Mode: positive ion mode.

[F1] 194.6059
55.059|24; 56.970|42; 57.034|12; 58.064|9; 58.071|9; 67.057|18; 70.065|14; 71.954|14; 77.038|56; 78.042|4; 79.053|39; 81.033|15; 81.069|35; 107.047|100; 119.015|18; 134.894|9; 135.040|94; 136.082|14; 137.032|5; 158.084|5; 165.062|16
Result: No confident match or formula. Observed at 20.4 min.

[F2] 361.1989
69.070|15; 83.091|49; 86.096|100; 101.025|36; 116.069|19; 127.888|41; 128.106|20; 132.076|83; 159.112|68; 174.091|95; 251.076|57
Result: By mass alone: 86.096 C5H12N+, 69.070 C5H9+. Observed at 20.5 min.

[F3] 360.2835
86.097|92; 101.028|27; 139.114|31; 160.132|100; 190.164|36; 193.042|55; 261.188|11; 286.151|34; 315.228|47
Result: Precursor loses C2H7N to 315.228. By mass alone: 86.097 C5H12N+. Observed at 20.5 min.

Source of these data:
Source given for the study: vinegar
Mass spectrometer: Agilent 5977B,  TripleTOF5600
Material: commercial vinegar
Title: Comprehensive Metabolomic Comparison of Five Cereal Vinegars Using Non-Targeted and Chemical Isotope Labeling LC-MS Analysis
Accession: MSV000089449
